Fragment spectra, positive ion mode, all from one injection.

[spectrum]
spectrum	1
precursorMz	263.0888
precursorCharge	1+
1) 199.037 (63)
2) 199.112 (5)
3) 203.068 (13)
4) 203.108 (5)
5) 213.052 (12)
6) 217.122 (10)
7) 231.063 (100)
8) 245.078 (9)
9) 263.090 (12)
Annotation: C12H16NaO5+; most likely C12H16O5 as [M+Na]+. No structure assigned. A better scan would help confirm this. Confidence 0.92. RT 3.9 min.
Fragment ions: 203.068 C10H12NaO3+; 231.063 C11H12NaO4+; 245.078 C12H14NaO4+; 263.090 precursor

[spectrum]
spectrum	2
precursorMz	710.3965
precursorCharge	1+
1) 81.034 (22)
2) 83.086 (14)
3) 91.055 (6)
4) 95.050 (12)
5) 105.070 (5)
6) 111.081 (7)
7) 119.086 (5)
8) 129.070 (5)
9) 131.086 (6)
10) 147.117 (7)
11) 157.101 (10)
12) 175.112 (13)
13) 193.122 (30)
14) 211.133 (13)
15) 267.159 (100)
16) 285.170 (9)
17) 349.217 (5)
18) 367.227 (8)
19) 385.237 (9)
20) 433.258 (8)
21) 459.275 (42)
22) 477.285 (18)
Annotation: Low-mass fragments fit 157.101 C12H13+, 147.117 C11H15+, 131.086 C10H11+, 129.070 C10H9+, 111.081 C7H11O+, 105.070 C8H9+, 95.050 C6H7O+, 91.055 C7H7+, 83.086 C6H11+, 81.034 C5H5O+. RT 3.9 min.

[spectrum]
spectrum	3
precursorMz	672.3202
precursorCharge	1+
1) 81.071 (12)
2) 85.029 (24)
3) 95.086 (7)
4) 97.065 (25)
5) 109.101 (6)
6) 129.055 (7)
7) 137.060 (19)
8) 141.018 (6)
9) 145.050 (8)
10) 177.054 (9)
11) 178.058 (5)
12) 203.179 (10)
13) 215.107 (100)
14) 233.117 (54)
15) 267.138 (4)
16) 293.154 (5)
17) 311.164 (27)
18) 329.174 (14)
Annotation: Low-mass fragments fit 145.050 C6H9O4+, 129.055 C6H9O3+, 109.101 C8H13+, 97.065 C6H9O+, 95.086 C7H11+, 85.029 C4H5O2+. RT 3.8 min.

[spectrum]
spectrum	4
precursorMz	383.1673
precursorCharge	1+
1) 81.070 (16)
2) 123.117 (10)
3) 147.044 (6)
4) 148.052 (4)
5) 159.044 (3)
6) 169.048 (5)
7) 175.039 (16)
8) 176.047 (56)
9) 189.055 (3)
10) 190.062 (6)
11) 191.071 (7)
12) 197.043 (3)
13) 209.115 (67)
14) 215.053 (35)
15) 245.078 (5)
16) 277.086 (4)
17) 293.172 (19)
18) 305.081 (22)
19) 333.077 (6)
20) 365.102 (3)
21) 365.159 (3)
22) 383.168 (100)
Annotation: C17H28NaO8+; most likely C17H28O8 as [M+Na]+. No structure assigned. A better scan would help confirm this. Confidence 0.91. RT 4.3 min.
Fragment ions: 81.070 C6H9+; 123.117 C9H15+; 147.044 C9H7O2+; 159.044 C10H7O2+; 169.048 C6H10NaO4+; 175.039 C10H7O3+; 176.047 C10H8O3+•; 189.055 C11H9O3+; 191.071 C11H11O3+; 197.043 C7H10NaO5+; 209.115 C10H18NaO3+; 215.053 C7H12NaO6+; 293.172 C15H26NaO4+; 365.159 C17H26NaO7+; 383.168 precursor

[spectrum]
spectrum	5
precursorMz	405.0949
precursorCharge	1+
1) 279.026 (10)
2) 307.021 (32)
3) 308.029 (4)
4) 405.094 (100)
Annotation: C21H18NaO7+; most likely C21H18O7 as [M+Na]+. No structure assigned. Confidence 0.74. RT 4.0 min.
Fragment ions: 279.026 C14H8NaO5+; 307.021 C15H8NaO6+; 308.029 C15H9NaO6+•; 405.094 precursor

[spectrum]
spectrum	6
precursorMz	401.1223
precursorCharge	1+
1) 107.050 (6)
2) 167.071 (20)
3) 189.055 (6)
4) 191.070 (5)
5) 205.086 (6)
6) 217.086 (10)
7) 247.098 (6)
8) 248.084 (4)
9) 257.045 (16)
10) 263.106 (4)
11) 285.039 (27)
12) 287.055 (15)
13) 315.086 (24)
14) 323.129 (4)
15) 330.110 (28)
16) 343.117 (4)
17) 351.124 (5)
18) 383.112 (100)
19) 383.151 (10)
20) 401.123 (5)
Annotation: Ion formula probably C21H21O8+. This ion alone may not settle the call. Confidence 0.53. RT 4.0 min.
Fragment ions: 107.050 C7H7O+; 167.071 C9H11O3+; 189.055 C11H9O3+; 191.070 C11H11O3+; 205.086 C12H13O3+; 217.086 C13H13O3+; 247.098 C14H15O4+; 257.045 C14H9O5+; 263.106 C18H15O2+; 285.039 C15H9O6+; 287.055 C15H11O6+; 315.086 C17H15O6+; 323.129 C20H19O4+; 330.110 C18H18O6+•; 401.123 precursor

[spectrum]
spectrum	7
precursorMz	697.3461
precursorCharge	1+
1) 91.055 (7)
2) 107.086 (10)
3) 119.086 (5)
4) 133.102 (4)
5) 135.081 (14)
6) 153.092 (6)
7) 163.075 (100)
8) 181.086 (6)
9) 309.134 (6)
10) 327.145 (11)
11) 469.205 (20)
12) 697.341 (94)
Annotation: Low-mass fragments fit 153.092 C9H13O2+, 135.081 C9H11O+, 119.086 C9H11+, 107.086 C8H11+, 91.055 C7H7+. RT 4.3 min.

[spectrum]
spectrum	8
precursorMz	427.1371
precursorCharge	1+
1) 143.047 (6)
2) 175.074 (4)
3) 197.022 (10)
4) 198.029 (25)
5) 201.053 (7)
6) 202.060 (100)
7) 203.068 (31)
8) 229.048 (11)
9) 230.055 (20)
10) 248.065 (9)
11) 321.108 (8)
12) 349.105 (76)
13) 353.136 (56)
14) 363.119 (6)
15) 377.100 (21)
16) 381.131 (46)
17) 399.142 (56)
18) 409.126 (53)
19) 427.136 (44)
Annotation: Reads as calcium adduct ion (CaC15H28N2O8Na+). Confidence 0.54. RT 4.0 min.

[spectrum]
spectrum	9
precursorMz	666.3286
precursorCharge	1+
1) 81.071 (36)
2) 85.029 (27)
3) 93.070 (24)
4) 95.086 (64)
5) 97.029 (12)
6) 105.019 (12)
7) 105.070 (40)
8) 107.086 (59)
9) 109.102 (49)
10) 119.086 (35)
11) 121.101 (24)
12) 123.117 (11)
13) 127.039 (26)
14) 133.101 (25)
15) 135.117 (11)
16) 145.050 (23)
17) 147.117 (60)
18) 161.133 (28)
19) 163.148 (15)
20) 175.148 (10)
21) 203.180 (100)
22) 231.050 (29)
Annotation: Low-mass fragments fit 163.148 C12H19+, 161.133 C12H17+, 147.117 C11H15+, 145.050 C6H9O4+, 135.117 C10H15+, 133.101 C10H13+, 127.039 C6H7O3+, 123.117 C9H15+, 121.101 C9H13+, 119.086 C9H11+, 109.102 C8H13+, 107.086 C8H11+, 105.070 C8H9+, 105.019 C3H5O4+, 97.029 C5H5O2+, 95.086 C7H11+, 93.070 C7H9+, 85.029 C4H5O2+, 81.071 C6H9+. Candidate ion formulas, none certain: C37H48NO10+ (100% of fragment height). RT 3.9 min.

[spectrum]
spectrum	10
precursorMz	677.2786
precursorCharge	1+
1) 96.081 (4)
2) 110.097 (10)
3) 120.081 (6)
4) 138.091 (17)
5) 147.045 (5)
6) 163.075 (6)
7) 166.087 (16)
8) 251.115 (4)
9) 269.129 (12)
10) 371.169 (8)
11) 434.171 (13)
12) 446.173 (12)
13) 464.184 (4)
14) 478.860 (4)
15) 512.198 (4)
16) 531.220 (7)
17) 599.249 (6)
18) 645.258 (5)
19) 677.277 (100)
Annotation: Losses from the precursor: C6H10O4 to 531.220. Low-mass fragments fit 166.087 C9H12NO2+, 138.091 C8H12NO+, 120.081 C8H10N+, 110.097 C7H12N+, 96.081 C6H10N+. RT 4.1 min.

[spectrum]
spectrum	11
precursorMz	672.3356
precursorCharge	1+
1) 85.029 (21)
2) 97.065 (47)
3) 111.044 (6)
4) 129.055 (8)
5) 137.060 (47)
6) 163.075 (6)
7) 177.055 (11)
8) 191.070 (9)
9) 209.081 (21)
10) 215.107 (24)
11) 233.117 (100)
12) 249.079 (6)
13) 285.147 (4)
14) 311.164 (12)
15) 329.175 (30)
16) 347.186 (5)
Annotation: Low-mass fragments fit 129.055 C6H9O3+, 111.044 C6H7O2+, 97.065 C6H9O+, 85.029 C4H5O2+. Candidate ion formulas, none certain: C29H55NO14P+ (97% of fragment height); C34H51NNaO11+ (97% of fragment height). RT 4.1 min.

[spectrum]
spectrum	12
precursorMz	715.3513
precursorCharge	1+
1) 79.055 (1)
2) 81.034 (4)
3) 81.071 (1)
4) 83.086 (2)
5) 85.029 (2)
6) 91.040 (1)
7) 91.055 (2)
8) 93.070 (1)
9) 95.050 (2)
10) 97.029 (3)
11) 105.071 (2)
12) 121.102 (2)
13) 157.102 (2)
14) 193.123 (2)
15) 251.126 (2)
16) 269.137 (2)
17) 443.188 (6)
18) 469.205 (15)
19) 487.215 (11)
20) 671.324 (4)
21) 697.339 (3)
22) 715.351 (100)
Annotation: Ion formula probably C33H56NaO15+. Confidence 0.59. RT 3.9 min.
Fragment ions: 79.055 C6H7+; 81.034 C5H5O+; 81.071 C6H9+; 83.086 C6H11+; 85.029 C4H5O2+; 91.040 C3H7O3+; 91.055 C7H7+; 93.070 C7H9+; 95.050 C6H7O+; 97.029 C5H5O2+; 105.071 C8H9+; 121.102 C9H13+; 157.102 C12H13+; 193.123 C12H17O2+; 251.126 C12H20NaO4+; 269.137 C12H22NaO5+; 469.205 C21H34NaO10+; 487.215 C21H36NaO11+; 671.324 C31H52NaO14+; 715.351 precursor

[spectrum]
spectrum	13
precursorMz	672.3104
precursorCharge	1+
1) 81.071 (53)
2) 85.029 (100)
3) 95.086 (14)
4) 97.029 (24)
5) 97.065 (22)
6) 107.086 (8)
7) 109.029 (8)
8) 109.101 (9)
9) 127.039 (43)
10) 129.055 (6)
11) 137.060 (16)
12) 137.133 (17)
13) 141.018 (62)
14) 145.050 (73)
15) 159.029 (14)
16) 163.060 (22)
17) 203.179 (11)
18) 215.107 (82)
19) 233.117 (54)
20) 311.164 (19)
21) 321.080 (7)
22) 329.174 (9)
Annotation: Low-mass fragments fit 163.060 C6H11O5+, 145.050 C6H9O4+, 141.018 C6H5O4+, 137.133 C10H17+, 129.055 C6H9O3+, 127.039 C6H7O3+, 109.101 C8H13+, 109.029 C6H5O2+, 107.086 C8H11+, 97.065 C6H9O+, 97.029 C5H5O2+, 95.086 C7H11+, 85.029 C4H5O2+, 81.071 C6H9+. RT 3.8 min.

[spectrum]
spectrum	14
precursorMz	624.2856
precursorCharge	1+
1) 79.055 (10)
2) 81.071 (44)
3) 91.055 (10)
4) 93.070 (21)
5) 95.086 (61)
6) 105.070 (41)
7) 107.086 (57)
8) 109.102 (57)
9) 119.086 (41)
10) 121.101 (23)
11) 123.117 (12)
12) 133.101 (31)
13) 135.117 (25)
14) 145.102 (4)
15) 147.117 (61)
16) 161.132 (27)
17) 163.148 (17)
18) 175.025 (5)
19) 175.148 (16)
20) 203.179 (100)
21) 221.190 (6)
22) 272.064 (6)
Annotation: C27H46NO15+; most likely C27H42O15 as [M+NH4]+. No structure assigned. Confidence 0.78. RT 4.1 min.
Fragment ions: 79.055 C6H7+; 81.071 C6H9+; 91.055 C7H7+; 93.070 C7H9+; 95.086 C7H11+; 105.070 C8H9+; 107.086 C8H11+; 109.102 C8H13+; 119.086 C9H11+; 121.101 C9H13+; 123.117 C9H15+; 133.101 C10H13+; 135.117 C10H15+; 145.102 C11H13+; 147.117 C11H15+; 161.132 C12H17+; 163.148 C12H19+; 175.025 C6H7O6+; 175.148 C13H19+; 203.179 C15H23+; 221.190 C15H25O+

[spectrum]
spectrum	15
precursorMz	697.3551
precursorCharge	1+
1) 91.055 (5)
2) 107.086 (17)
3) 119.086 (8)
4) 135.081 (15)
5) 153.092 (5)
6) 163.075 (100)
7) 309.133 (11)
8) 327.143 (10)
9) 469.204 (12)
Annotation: Low-mass fragments fit 153.092 C9H13O2+, 135.081 C9H11O+, 119.086 C9H11+, 107.086 C8H11+, 91.055 C7H7+. Candidate ion formulas, none certain: C37H54NaO11+ (84% of fragment height); C34H53N2O13+ (86% of fragment height). RT 4.3 min.

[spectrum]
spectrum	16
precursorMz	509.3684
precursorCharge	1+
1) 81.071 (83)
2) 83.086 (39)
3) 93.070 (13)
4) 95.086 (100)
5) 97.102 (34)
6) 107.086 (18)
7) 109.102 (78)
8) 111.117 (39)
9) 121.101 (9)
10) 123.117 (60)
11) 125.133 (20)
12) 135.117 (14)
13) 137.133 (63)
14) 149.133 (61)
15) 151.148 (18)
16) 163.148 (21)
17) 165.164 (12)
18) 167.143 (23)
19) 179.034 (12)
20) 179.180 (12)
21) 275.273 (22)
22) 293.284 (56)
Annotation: Ion formula probably C26H53O9+. Confidence 0.58. RT 4.0 min.
Fragment ions: 81.071 C6H9+; 83.086 C6H11+; 93.070 C7H9+; 95.086 C7H11+; 97.102 C7H13+; 107.086 C8H11+; 109.102 C8H13+; 111.117 C8H15+; 121.101 C9H13+; 123.117 C9H15+; 125.133 C9H17+; 135.117 C10H15+; 137.133 C10H17+; 149.133 C11H17+; 151.148 C11H19+; 163.148 C12H19+; 165.164 C12H21+; 167.143 C11H19O+; 179.034 C9H7O4+; 179.180 C13H23+

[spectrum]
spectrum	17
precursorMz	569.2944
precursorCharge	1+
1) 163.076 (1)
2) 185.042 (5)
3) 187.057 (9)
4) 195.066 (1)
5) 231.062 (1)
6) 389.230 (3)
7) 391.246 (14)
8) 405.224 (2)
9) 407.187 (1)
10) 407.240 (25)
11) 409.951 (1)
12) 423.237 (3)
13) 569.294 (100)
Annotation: C27H46NaO11+; most likely C27H46O11 as [M+Na]+. No structure assigned. Confidence 0.88. RT 3.8 min.
Fragment ions: 163.076 C10H11O2+; 185.042 C6H10NaO5+; 187.057 C6H12NaO5+; 195.066 C10H11O4+; 231.062 C11H12NaO4+; 389.230 C21H34NaO5+; 391.246 C21H36NaO5+; 405.224 C21H34NaO6+; 407.240 C21H36NaO6+; 423.237 C21H36NaO7+; 569.294 precursor

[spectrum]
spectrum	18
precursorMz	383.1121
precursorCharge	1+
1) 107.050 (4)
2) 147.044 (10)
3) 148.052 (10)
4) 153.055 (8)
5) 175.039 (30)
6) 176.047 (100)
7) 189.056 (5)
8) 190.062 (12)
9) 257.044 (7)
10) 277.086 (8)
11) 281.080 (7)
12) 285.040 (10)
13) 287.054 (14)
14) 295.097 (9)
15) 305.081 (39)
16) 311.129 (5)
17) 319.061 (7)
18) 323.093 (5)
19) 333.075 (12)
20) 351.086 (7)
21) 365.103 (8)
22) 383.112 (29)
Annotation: C21H19O7+; most likely C21H18O7 as [M+H]+. No structure assigned. Confidence 0.72. RT 4.1 min.
Fragment ions: 107.050 C7H7O+; 147.044 C9H7O2+; 153.055 C8H9O3+; 175.039 C10H7O3+; 176.047 C10H8O3+•; 189.056 C11H9O3+; 190.062 C11H10O3+•; 277.086 C18H13O3+; 285.040 C15H9O6+; 295.097 C18H15O4+; 305.081 C19H13O4+; 311.129 C19H19O4+; 319.061 C19H11O5+; 323.093 C19H15O5+; 333.075 C20H13O5+; 351.086 C20H15O6+; 365.103 C21H17O6+; 383.112 precursor

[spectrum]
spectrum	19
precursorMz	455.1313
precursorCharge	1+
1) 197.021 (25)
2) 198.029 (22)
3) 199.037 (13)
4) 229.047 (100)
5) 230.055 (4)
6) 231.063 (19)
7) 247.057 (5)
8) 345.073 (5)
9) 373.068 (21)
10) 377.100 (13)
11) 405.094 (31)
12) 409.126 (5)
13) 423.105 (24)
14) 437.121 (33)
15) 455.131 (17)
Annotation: Ion formula probably C22H24NaO9+. Confidence 0.66. RT 4.1 min.
Fragment ions: 197.021 C10H6NaO3+; 198.029 C10H7NaO3+•; 199.037 C10H8NaO3+; 229.047 C11H10NaO4+; 231.063 C11H12NaO4+; 247.057 C11H12NaO5+; 377.100 C20H18NaO6+; 409.126 C21H22NaO7+; 423.105 C21H20NaO8+; 437.121 C22H22NaO8+; 455.131 precursor

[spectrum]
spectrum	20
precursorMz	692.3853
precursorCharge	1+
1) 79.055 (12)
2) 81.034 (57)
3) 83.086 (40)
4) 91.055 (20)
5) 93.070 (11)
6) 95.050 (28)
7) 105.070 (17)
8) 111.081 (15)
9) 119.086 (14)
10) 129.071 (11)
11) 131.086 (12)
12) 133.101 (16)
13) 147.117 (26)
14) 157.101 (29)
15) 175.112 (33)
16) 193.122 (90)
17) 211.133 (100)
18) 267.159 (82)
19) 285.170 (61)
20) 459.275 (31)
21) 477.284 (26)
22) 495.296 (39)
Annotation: Likely the lipid MGDG 24:4;O4 (C33H54O14, [M+NH4]+). Confidence 0.73. RT 4.2 min.
Fragment ions: 79.055 C6H7+; 81.034 C5H5O+; 83.086 C6H11+; 91.055 C7H7+; 93.070 C7H9+; 95.050 C6H7O+; 105.070 C8H9+; 111.081 C7H11O+; 119.086 C9H11+; 129.071 C10H9+; 131.086 C10H11+; 133.101 C10H13+; 147.117 C11H15+; 157.101 C12H13+; 175.112 C12H15O+; 193.122 C12H17O2+; 211.133 C12H19O3+; 267.159 C15H23O4+; 285.170 C15H25O5+; 495.296 C27H43O8+

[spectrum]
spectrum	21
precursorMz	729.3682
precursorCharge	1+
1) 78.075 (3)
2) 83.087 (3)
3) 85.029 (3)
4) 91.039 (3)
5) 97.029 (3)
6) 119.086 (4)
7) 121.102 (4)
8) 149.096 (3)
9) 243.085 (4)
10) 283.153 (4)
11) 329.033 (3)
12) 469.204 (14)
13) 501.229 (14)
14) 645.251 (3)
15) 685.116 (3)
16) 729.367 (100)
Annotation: Ion formula probably C34H58NaO15+. A better scan would help confirm this. Confidence 0.76. RT 4.2 min.
Fragment ions: 83.087 C6H11+; 85.029 C4H5O2+; 91.039 C3H7O3+; 97.029 C5H5O2+; 119.086 C9H11+; 121.102 C9H13+; 149.096 C10H13O+; 243.085 C9H16NaO6+; 329.033 C7H14NaO13+; 469.204 C21H34NaO10+; 729.367 precursor

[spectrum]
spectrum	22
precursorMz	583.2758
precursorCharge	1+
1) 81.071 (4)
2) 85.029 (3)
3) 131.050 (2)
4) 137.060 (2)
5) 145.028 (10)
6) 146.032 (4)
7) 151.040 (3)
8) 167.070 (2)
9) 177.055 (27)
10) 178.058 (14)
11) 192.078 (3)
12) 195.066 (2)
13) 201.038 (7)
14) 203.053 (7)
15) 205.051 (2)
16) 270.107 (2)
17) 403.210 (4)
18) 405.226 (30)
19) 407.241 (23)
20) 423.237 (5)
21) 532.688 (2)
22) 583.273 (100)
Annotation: Low-mass fragments fit 137.060 C8H9O2+, 85.029 C4H5O2+. RT 3.9 min.

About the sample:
Organism or sample type: Stachytarpheta cayennensis
MS platform: Q Exactive
Run details: extract: methanol-water (4:1); material: plant; latitude and longitude as deposited: 21.63 N, 158.05 W; method: C18 reverse phase, positive mode, Q Exactive
Dataset: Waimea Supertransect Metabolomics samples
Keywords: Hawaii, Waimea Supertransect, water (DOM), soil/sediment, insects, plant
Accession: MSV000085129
